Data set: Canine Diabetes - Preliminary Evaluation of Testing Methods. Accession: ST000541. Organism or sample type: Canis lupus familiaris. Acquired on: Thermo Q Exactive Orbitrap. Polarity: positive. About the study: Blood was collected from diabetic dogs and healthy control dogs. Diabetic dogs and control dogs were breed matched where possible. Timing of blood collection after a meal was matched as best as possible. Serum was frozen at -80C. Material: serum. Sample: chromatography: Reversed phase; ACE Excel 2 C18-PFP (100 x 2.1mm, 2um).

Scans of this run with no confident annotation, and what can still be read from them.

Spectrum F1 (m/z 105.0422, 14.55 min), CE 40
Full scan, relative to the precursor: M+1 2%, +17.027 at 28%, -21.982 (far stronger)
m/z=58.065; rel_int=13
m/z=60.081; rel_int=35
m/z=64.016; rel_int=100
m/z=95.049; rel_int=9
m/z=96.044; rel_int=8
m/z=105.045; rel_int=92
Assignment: Unassigned.

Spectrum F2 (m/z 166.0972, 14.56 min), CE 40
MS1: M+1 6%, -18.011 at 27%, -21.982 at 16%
m/z=83.060; rel_int=11; assignment=C4H7N2+ loss of C4H5NO
m/z=84.960; rel_int=24
m/z=102.970; rel_int=3
m/z=107.060; rel_int=11; assignment=C6H7N2+ loss of C2H5NO
m/z=124.087; rel_int=100; assignment=C6H10N3+ loss of C2H2O
m/z=125.082; rel_int=8
m/z=142.967; rel_int=11
m/z=148.087; rel_int=5; assignment=C8H10N3+ loss of H2O
m/z=166.097; rel_int=12; assignment=C8H12N3O+ (precursor)
Assignment: Tentative composition C8H12N3O+. Estimated probability 0.68.
Ranked candidates for C8H11N3O [M+H]+: N-(4,6-dimethylpyrimidin-2-yl)acetamide, CC(=O)Nc1nc(C)cc(C)n1, p=0.04; 1-(4,6-dimethyl-1,3,5-triazin-2-yl)propan-2-one, CC(=O)Cc1nc(C)nc(C)n1, p=0.03; N-(2,6-dimethylpyrimidin-4-yl)acetamide, CC(=O)Nc1cc(C)nc(C)n1 (in silico), p=0.03; something else, p=0.90

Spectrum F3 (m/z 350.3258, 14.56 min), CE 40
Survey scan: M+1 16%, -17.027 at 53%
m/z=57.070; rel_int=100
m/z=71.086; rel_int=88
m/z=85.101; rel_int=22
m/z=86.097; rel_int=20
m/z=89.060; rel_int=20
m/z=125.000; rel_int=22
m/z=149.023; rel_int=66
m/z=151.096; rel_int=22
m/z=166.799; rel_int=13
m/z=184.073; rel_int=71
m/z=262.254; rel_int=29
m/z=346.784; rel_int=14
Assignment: Unassigned.
